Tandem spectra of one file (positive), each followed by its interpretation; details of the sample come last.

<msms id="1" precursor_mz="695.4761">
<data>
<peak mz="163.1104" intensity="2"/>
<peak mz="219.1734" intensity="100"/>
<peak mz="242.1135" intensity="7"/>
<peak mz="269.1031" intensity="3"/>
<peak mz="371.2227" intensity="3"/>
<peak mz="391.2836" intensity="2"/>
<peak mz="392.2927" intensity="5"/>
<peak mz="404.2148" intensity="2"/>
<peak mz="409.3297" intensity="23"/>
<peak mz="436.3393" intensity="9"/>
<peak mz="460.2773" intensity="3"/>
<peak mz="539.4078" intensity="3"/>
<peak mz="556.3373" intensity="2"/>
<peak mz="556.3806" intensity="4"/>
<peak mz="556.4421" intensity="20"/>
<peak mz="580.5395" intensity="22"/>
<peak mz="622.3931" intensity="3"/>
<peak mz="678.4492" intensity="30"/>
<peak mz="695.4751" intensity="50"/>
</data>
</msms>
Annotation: Tentative composition C40H63N4O6+. RT = 4.0 min.
Annotated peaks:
  m/z 242.1135 C10H16N3O4+
  m/z 436.3393 C21H46N3O6+
  m/z 556.3806 C37H50NO3+
  m/z 678.4492 C40H60N3O6+
  m/z 695.4751 C40H63N4O6+ precursor

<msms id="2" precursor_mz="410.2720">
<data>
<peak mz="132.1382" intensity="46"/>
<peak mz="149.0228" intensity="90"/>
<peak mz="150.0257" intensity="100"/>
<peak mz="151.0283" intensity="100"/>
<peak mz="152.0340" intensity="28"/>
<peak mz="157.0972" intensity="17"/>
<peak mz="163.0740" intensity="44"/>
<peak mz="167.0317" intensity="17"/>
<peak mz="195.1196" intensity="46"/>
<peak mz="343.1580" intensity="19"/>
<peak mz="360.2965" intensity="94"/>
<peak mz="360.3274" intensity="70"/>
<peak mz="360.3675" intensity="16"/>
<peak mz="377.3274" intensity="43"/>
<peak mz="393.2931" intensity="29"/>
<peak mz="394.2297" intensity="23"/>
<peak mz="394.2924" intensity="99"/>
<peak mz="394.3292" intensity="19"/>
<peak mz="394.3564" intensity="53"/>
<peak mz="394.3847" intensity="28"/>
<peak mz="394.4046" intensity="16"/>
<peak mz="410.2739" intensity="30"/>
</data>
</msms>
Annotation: Low-mass fragments fit 132.1382 C7H18NO+. RT = 3.8 min

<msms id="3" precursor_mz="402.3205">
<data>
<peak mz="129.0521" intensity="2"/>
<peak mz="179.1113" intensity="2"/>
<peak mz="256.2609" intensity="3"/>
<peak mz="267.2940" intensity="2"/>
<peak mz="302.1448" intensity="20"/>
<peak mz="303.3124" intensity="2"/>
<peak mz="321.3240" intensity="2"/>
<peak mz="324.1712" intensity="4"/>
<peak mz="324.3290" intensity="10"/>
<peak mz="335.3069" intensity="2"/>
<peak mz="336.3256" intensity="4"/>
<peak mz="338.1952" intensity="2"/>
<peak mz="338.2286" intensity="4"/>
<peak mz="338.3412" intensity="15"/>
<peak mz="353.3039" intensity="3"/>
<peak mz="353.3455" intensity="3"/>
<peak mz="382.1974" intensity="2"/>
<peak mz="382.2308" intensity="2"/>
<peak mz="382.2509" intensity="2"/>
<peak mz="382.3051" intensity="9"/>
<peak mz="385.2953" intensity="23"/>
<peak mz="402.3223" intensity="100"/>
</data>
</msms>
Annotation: Losses from the precursor: NH3 to 385.2953, C6H10O4 to 256.2609. RT = 3.9 min

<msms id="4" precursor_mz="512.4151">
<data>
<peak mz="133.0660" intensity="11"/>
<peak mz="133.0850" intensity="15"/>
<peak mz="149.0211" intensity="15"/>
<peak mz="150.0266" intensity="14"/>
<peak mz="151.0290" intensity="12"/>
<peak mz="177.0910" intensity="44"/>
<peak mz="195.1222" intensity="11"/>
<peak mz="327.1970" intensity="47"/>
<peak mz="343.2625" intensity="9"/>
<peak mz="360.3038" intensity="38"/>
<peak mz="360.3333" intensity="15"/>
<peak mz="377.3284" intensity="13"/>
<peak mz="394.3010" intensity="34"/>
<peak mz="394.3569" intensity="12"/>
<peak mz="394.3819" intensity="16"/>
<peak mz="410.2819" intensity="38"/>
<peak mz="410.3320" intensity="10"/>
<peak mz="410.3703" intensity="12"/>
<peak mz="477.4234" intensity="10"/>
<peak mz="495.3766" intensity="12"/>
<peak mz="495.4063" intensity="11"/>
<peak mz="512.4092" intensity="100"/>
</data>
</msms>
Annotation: No annotation. RT = 3.8 min

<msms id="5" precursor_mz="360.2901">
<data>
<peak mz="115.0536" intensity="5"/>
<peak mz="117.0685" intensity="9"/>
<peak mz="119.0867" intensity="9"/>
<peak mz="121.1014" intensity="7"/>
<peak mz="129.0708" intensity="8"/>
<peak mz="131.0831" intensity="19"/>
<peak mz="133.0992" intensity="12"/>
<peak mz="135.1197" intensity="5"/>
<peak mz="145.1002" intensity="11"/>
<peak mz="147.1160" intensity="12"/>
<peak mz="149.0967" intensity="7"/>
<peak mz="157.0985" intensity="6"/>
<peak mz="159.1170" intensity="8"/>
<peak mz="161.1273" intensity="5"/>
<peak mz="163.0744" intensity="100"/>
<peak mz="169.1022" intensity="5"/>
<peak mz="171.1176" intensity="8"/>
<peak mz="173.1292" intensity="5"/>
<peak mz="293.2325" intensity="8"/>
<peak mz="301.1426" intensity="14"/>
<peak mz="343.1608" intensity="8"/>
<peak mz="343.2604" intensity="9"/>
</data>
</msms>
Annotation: Composition C23H38NO2+; not identified further. A better scan would help confirm this. RT = 3.8 min

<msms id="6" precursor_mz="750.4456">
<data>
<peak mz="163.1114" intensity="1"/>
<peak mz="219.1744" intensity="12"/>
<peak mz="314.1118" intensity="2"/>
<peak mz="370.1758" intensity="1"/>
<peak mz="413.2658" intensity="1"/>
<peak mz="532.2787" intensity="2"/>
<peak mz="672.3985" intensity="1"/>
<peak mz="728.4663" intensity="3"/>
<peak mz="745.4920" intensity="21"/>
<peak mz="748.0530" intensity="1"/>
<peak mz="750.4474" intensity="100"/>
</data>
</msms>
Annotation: Tentative composition C44H61N3NaO6+. RT = 4.2 min

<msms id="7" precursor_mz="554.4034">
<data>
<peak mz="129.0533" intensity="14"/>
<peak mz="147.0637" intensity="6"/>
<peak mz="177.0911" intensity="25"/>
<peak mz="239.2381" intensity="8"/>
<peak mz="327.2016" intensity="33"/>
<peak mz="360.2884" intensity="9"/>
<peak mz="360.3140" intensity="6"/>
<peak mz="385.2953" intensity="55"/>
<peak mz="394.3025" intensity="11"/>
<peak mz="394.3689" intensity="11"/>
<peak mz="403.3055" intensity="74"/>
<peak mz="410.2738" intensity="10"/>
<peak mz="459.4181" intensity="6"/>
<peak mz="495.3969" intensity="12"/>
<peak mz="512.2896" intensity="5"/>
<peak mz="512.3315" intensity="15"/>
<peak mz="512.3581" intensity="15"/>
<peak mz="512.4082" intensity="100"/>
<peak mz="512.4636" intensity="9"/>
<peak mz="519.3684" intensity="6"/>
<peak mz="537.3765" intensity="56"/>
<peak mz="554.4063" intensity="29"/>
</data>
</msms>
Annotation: Losses from the precursor: NH3 to 537.3765, C3H6 to 512.3581. RT = 3.8 min

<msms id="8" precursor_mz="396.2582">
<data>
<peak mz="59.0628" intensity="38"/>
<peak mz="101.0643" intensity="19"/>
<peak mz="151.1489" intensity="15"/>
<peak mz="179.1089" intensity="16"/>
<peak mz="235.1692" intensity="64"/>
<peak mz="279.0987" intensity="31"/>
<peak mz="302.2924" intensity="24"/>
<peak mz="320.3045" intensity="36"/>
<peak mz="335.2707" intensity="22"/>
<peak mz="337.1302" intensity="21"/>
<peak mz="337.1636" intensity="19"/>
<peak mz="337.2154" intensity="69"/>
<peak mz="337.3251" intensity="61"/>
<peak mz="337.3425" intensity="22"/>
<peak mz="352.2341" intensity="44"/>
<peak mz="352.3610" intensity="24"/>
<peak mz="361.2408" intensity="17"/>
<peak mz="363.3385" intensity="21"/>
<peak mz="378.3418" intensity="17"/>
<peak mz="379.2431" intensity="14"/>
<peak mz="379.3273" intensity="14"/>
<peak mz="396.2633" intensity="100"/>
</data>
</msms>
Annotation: Low-mass fragments fit 151.1489 C11H19+. RT = 3.7 min

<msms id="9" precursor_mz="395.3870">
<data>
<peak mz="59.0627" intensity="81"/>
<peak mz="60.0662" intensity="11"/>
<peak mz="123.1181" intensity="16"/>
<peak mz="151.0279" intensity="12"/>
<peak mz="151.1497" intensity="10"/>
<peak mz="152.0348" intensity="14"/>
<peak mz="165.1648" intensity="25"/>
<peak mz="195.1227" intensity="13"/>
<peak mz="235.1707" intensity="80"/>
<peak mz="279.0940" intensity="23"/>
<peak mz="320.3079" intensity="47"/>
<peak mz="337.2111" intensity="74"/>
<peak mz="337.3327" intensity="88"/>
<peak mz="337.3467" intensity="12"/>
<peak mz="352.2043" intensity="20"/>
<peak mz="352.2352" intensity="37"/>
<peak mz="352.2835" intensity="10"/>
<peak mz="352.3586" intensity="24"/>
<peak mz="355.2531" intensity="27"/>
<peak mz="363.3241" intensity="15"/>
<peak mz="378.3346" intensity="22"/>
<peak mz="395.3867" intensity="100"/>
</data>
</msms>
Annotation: Low-mass fragments fit 165.1648 C12H21+, 123.1181 C9H15+. RT = 3.7 min

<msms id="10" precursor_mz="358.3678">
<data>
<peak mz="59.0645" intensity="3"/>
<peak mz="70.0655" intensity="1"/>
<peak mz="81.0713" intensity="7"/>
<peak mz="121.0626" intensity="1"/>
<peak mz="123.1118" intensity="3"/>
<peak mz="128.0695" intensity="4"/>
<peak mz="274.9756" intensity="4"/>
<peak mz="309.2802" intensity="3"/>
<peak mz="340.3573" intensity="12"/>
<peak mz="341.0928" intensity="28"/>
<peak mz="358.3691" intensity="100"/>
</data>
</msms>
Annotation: Tentative composition C22H48NO2+. RT = 3.7 min

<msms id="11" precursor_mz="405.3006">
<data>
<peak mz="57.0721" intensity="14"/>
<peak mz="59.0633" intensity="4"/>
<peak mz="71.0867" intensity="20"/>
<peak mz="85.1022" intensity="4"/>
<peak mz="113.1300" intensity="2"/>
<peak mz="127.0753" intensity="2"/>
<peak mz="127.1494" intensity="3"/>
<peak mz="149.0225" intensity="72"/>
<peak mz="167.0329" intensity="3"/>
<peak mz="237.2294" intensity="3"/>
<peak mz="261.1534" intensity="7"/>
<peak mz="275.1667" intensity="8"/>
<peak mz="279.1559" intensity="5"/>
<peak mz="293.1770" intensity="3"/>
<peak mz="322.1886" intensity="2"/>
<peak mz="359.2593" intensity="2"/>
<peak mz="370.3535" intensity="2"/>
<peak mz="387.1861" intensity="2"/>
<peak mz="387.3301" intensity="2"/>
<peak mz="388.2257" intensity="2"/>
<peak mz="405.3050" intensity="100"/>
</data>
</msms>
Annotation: Tentative formulas, best first: C25H41O4+ (score 0.66, explains 50%). Top candidate: [M+H]+ of C25H40O4. If C25H41O4+: fragments: 293.1770 C17H25O4+, 167.0329 C8H7O4+, 149.0225 C8H5O3+, 127.1494 C9H19+, 85.1022 C6H13+, 71.0867 C5H11+. RT = 4.3 min

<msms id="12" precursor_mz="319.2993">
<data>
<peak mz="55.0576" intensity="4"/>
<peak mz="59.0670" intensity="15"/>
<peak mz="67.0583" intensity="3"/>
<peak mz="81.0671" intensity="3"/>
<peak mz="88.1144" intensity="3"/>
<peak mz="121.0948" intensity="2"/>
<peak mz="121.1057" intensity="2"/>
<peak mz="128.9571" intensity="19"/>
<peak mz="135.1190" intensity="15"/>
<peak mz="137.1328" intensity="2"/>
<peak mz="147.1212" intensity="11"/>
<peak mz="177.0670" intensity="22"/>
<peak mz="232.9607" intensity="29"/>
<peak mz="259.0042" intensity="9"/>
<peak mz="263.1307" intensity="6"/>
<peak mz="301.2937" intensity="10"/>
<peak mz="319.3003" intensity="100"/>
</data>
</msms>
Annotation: Composition C22H39O+; not identified further. Another ion of the same compound would help confirm this. RT = 3.8 min

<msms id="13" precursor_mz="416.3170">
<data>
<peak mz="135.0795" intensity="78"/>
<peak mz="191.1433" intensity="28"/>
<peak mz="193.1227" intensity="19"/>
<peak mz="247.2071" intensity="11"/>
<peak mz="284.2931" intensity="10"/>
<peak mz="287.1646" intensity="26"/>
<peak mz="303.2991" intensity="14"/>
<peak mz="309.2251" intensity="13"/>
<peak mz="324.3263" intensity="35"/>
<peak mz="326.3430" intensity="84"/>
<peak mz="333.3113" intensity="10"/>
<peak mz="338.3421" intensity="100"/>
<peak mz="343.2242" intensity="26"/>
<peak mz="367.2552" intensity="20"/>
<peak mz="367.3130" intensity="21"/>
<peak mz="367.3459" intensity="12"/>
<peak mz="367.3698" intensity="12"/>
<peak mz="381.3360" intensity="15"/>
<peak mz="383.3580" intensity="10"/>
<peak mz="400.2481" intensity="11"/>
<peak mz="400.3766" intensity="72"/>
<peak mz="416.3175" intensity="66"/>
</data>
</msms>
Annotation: Tentative composition C26H42NO3+. Some main peaks are unassigned, so the spectrum may be mixed. RT = 4.3 min

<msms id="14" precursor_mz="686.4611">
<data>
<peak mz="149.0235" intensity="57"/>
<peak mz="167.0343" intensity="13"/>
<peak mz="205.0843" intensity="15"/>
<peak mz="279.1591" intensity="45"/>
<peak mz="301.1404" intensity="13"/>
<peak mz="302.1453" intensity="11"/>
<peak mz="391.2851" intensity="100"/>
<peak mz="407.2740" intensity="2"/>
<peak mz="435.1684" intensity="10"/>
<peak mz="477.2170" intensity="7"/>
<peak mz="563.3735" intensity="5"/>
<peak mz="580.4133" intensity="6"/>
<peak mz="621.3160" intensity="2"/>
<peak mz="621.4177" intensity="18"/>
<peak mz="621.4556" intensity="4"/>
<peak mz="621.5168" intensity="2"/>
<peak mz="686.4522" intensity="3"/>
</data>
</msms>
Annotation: Tentative composition C40H64NO8+. Another ion of the same compound would help confirm this. RT = 3.9 min.
Annotated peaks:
  m/z 149.0235 C8H5O3+
  m/z 167.0343 C8H7O4+
  m/z 279.1591 C16H23O4+
  m/z 391.2851 C24H39O4+
  m/z 621.4177 C39H57O6+

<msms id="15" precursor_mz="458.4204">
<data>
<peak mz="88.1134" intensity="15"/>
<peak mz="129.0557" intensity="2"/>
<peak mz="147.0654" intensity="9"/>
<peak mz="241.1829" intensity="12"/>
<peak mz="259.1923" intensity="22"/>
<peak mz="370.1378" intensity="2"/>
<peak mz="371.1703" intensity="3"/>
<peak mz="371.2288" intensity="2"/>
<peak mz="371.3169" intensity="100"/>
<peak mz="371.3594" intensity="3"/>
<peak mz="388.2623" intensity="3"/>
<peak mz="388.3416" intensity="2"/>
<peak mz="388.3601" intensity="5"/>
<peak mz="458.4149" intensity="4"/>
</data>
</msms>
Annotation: Likely formula C27H52O4 ([M+NH4]+, ion C27H56NO4+). Class: Fatty Acyls. RT = 4.2 min.
Annotated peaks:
  m/z 147.0654 C6H11O4+
  m/z 259.1923 C14H27O4+
  m/z 371.3169 C22H43O4+
  m/z 388.3601 C26H46NO+
Ranked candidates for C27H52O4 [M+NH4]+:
  1-O-hexadecyl 6-O-pentan-2-yl hexanedioate, CCCCCCCCCCCCCCCCOC(=O)CCCCC(=O)OC(C)CCC, p=6%
  1-O-hexadecyl 6-O-pentan-3-yl hexanedioate, CCCCCCCCCCCCCCCCOC(=O)CCCCC(=O)OC(CC)CC, p=4%
  none of these, p=90%

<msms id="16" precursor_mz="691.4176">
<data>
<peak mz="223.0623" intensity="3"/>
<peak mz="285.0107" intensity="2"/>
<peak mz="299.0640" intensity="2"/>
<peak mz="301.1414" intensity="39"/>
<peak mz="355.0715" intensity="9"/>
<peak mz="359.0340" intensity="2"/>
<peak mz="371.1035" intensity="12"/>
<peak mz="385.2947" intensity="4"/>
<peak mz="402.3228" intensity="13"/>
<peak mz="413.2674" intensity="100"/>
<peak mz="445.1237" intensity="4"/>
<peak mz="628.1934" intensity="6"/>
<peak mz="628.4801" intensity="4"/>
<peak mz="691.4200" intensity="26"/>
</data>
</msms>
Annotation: Likely formula C40H60O8 ([M+Na]+, ion C40H60NaO8+). A better scan would help confirm this. RT = 3.9 min.
Annotated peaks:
  m/z 301.1414 C16H22NaO4+
  m/z 691.4200 C40H60NaO8+ precursor
Ranked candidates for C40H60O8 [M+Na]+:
  CCC(C)C(=O)c1c(O)c(CC=C(C)C)c(O)c(C(CCCCC(C)C)c2c(O)c(CC=C(C)C)c(O)c(C(O)C(C)CC)c2O)c1O (in silico), p=10%
  none of these, p=90%

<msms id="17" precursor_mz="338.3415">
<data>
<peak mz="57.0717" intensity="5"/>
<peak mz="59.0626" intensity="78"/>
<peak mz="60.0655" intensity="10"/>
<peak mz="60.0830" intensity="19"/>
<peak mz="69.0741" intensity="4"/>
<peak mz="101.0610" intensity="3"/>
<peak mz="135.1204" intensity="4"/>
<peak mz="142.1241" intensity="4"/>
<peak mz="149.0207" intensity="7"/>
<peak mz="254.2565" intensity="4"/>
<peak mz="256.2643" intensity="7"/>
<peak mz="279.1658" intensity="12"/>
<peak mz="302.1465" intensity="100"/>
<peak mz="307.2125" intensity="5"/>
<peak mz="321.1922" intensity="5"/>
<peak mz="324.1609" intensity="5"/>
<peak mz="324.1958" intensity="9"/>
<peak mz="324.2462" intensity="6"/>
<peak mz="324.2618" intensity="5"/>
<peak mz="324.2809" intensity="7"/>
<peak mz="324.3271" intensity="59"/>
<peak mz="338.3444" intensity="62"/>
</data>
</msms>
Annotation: Tentative composition C22H44NO+. A better scan would help confirm this. Some main peaks are unassigned, so the spectrum may be mixed. RT = 3.9 min

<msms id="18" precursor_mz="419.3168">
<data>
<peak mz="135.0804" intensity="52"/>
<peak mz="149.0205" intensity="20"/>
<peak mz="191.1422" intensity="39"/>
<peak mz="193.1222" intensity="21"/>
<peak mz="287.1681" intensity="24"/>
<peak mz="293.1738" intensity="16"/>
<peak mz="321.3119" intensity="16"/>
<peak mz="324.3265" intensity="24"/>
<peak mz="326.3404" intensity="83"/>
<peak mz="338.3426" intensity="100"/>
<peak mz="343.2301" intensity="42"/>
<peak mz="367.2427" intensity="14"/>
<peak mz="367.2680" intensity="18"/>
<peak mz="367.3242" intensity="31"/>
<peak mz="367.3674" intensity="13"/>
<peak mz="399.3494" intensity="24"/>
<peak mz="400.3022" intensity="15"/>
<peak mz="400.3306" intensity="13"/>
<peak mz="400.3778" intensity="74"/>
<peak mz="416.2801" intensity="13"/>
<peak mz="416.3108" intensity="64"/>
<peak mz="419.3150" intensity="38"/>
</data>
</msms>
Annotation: Composition C26H43O4+; not identified further. A better scan would help confirm this. Some main peaks are unassigned, so the spectrum may be mixed. RT = 4.3 min

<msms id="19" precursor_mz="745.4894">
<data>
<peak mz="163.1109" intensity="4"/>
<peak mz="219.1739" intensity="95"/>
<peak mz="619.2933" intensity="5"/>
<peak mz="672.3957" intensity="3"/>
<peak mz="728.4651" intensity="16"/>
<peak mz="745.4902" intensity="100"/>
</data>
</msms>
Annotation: Tentatively CC(C)(C)c1cc(Cn2c(=O)n(Cc3cc(C(C)(C)C)c(O)c(C(C)(C)C)c3)c(=O)n(Cc3cc(C(C)(C)C)c(O)c(C(C)(C)C)c3)c2=O)ccc1O (C44H61N3O6, [M+NH4]+). Class: Benzene and substituted derivatives. RT = 4.2 min.
Annotated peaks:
  m/z 219.1739 C15H23O+
  m/z 728.4651 C44H62N3O6+
  m/z 745.4902 C44H65N4O6+ precursor
Ranked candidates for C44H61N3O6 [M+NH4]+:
  CC(C)(C)c1cc(Cn2c(=O)n(Cc3cc(C(C)(C)C)c(O)c(C(C)(C)C)c3)c(=O)n(Cc3cc(C(C)(C)C)c(O)c(C(C)(C)C)c3)c2=O)ccc1O, p=67%
  none of these, p=33%

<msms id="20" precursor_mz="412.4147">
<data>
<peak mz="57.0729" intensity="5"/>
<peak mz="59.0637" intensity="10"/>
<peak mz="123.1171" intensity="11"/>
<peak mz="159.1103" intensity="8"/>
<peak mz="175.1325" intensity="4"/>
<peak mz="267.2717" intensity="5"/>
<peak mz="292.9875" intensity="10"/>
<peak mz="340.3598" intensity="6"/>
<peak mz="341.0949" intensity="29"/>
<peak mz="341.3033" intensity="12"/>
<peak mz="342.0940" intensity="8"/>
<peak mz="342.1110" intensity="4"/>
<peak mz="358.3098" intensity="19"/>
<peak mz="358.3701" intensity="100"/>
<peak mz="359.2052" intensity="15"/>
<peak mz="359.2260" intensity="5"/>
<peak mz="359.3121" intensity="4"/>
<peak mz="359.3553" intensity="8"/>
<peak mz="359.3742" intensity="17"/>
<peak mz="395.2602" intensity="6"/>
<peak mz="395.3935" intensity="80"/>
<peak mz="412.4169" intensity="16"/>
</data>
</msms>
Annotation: Tentative composition C26H54NO2+. RT = 3.7 min

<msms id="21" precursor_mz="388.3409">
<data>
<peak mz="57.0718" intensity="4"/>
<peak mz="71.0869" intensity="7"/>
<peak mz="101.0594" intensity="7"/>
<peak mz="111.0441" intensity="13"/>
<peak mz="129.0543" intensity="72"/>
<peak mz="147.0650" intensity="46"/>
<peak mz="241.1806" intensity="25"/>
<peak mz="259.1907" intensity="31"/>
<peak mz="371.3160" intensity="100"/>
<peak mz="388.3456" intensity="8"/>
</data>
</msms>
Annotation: [M+NH4]+ of C22H42O4, probably Di(2-ethylhexyl) adipate, CCCCC(CC)COC(=O)CCCCC(=O)OCC(CC)CCCC. Class: Fatty Acyls. RT = 4.2 min.
Annotated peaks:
  m/z 101.0594 C5H9O2+
  m/z 111.0441 C6H7O2+
  m/z 129.0543 C6H9O3+
  m/z 147.0650 C6H11O4+
  m/z 259.1907 C14H27O4+ from *OC(=O)CCCCC(=O)OCC(CC)CCCC
  m/z 371.3160 C22H43O4+
  m/z 388.3456 C22H46NO4+ precursor
Ranked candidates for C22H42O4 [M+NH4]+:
  Di(2-ethylhexyl) adipate, CCCCC(CC)COC(=O)CCCCC(=O)OCC(CC)CCCC, p=85%
  Dioctyl adipate, CCCCCCCCOC(=O)CCCCC(=O)OCCCCCCCC, p=7%
  none of these, p=8%

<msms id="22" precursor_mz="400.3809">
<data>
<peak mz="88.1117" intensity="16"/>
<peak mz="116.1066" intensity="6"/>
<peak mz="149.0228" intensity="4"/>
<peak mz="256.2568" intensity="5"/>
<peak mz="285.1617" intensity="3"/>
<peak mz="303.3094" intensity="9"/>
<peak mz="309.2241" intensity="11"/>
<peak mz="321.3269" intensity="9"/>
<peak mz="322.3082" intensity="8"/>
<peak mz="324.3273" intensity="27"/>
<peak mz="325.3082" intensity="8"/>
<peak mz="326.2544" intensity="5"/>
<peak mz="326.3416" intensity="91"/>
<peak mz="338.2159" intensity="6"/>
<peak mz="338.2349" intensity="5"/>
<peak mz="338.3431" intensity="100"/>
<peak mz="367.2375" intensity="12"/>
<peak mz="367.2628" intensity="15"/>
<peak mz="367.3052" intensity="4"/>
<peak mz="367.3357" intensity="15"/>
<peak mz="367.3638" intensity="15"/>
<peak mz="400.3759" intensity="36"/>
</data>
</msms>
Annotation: Tentative composition C24H50NO3+. A better scan would help confirm this. RT = 4.3 min.
Annotated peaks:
  m/z 88.1117 C5H14N+
  m/z 116.1066 C6H14NO+
  m/z 324.3273 C21H42NO+
  m/z 326.3416 C21H44NO+
  m/z 338.3431 C22H44NO+
  m/z 400.3759 C24H50NO3+ precursor

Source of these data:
Run details: run type: pooled QC
Study: Metabolomics Workbench ST000682 - GNPS - Retinal tissue knockout to study efflux of cholesterol (AGCA1/G1 double KO - TY and LysM cre) - part II
